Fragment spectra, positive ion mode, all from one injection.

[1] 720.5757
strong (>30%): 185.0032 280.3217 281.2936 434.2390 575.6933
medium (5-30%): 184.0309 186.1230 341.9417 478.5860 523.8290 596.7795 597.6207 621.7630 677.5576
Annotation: Ion formula probably C43H78NO7+. A better scan would help confirm this. Some main peaks are unassigned, so the spectrum may be mixed. RT 57.3 min.

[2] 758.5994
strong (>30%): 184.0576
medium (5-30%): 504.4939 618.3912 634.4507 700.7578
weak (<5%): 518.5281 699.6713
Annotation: Ion formula probably C43H83NO7P+. The selected precursor is its M+2 isotope peak. RT 59.1 min.

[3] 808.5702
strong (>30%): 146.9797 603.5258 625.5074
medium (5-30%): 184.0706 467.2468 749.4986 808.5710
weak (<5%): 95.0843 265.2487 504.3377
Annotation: Ion formula probably C42H83NO11P+. The call may need more than this one scan. (p = 0.62). RT 56.3 min.
Peak formulas, by exact mass: 146.9797 C3HNO6+•; 749.4986 C39H74O11P+ (loss of C3H9N); 808.5710 C42H83NO11P+ (precursor)
Candidates for C42H82NO11P [M+H]+, with the chance of each: CCCCCCCCCCCCCCCC(=O)OCC(COP(=O)([O-])OCC[N+](C)(C)C)OC(=O)CCCCCCCC1OOC(CCCCCCCC)O1, p=18%; something else, p=82%

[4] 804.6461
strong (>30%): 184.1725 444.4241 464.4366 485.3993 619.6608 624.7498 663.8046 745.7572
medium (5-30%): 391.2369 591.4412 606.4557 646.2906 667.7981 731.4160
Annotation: Ion formula C45H91NO8P+; adduct and structure open. A better scan would help confirm this. Some main peaks are unassigned, so the spectrum may be mixed. RT 57.8 min.

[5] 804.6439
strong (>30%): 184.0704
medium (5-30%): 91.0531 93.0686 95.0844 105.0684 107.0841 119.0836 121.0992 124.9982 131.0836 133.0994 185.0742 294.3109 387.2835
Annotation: Ion formula probably C45H91NO8P+. A better scan would help confirm this. RT 59.8 min.

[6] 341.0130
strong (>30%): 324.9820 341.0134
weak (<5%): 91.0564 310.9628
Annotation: Ranked ion formulas (unconfirmed): C13H9O11+ (51% of fragment height); C7H10N4O10P+ (57% of fragment height). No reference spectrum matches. RT 55.8 min.

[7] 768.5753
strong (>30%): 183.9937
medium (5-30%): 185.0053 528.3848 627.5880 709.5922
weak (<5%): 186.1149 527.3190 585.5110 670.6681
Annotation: Ion formula probably C40H83NO10P+. A better scan would help confirm this. (p = 0.70). RT 55.2 min.

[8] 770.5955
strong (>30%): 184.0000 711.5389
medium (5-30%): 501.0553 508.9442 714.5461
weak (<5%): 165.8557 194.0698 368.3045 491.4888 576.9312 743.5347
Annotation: Ion formula probably C42H84NNaO7P+. The selected precursor is its M+2 isotope peak. (p = 0.53). RT 60.6 min.

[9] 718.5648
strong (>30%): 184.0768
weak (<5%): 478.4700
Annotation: Ion formula probably C40H79NO7P+. The selected precursor is its M+2 isotope peak. RT 58.5 min.

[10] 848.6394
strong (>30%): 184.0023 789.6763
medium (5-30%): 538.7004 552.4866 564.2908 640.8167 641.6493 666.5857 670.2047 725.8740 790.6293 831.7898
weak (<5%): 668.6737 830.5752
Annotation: Ion formula probably C48H91KNO8+. Another ion of the same compound would help confirm this. RT 61.6 min.

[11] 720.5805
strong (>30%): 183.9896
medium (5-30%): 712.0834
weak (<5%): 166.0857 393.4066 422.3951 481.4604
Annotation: Ion formula probably C40H81NO7P+. The selected precursor is its M+2 isotope peak. RT 61.4 min.

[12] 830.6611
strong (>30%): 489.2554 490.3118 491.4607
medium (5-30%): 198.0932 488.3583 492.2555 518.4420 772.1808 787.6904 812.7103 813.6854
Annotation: Ion formula C47H93NO8P+; adduct and structure open. A better scan would help confirm this. RT 59.3 min.

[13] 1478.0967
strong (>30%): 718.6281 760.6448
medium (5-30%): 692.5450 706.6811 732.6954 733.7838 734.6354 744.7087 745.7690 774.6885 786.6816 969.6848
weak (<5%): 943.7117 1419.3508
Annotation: Ion formula probably C82H156N2NaO14P2+. Another ion of the same compound would help confirm this. Some main peaks are unassigned, so the spectrum may be mixed. RT 56.5 min.

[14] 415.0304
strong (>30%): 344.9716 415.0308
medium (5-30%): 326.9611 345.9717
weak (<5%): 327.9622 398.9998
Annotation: Reads as inorganic or metal-containing ion. (p = 0.80). RT 55.7 min.

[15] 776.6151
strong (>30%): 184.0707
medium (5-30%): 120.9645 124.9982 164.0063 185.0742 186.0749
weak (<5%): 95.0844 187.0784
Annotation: Ion formula probably C43H87NO8P+. A better scan would help confirm this. RT 59.7 min.

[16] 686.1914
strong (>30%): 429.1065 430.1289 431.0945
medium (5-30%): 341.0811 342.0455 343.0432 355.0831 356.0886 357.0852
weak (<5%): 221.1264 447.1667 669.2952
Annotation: Ion formula probably C29H36NO18+. A better scan would help confirm this. RT 61.4 min.

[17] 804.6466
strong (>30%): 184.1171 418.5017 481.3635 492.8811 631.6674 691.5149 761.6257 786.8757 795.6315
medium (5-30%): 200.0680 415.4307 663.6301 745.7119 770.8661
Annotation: Ion formula probably C45H91NO8P+. RT 58.8 min.

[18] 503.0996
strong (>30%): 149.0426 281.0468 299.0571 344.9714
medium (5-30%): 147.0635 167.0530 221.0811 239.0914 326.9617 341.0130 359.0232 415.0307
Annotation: Reads as siloxane background ion. (p = 0.95). RT 55.7 min.

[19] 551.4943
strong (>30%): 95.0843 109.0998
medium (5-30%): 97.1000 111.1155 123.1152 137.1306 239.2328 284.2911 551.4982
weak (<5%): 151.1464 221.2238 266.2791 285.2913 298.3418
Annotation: Ion formula probably C35H65O4+. The selected precursor is its M+2 isotope peak. RT 57.0 min.

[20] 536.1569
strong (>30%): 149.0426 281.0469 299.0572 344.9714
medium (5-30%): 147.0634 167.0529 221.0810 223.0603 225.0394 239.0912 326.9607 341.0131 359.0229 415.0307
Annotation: Reads as siloxane background ion. (p = 0.95). RT 56.7 min.

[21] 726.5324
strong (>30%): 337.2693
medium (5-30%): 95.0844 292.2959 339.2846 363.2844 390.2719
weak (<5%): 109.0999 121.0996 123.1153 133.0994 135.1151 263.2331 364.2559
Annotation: Ion formula probably C39H76NNaO7P+. The selected precursor is its M+2 isotope peak. RT 56.7 min.

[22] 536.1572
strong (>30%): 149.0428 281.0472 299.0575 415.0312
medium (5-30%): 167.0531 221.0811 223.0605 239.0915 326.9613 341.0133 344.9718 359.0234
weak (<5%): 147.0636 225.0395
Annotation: Reads as siloxane background ion. (p = 0.95). RT 55.6 min.

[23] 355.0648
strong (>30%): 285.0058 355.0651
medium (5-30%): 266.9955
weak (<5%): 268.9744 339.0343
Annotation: Reads as siloxane background ion. (p = 0.95). RT 58.9 min.

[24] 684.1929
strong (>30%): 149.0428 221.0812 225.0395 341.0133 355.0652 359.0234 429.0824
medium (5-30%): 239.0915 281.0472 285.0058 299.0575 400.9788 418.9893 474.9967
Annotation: Reads as siloxane background ion. (p = 0.95). RT 61.4 min.

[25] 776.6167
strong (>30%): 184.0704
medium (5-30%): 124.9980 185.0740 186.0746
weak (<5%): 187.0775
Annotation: Ion formula probably C43H87NO8P+. A better scan would help confirm this. RT 55.1 min.

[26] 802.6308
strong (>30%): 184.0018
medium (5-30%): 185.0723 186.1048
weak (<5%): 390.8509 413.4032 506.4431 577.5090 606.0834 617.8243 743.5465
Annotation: Ion formula C45H89NO8P+; adduct and structure open. A better scan would help confirm this. RT 57.6 min.

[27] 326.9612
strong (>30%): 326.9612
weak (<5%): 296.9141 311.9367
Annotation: Reads as inorganic or metal-containing ion. A better scan would help confirm this. (p = 0.78). RT 55.7 min.

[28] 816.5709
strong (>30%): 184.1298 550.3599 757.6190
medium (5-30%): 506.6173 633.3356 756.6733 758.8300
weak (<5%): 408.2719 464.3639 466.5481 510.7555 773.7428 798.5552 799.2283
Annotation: Ion formula probably C44H83NO10P+. A better scan would help confirm this. Some main peaks are unassigned, so the spectrum may be mixed. RT 55.0 min.

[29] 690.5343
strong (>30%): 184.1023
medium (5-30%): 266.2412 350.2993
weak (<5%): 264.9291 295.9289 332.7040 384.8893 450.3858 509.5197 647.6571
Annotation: Ion formula probably C38H75NO7P+. The selected precursor is its M+2 isotope peak. RT 55.1 min.

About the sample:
Source: Homo sapiens
Acquired on: LTQ Orbitrap Velos
Run details: method: lipidomics LC-MS/MS, positive mode, C18 column, LTQ Orbitrap Velos; material: cultured lung cells, lipid extract; strain: Calu-3; time: 24 h; extract: MPLEx chloroform/methanol, organic phase (lipids); treatment: pandemic H1N1 influenza virus (Cal04)
Project: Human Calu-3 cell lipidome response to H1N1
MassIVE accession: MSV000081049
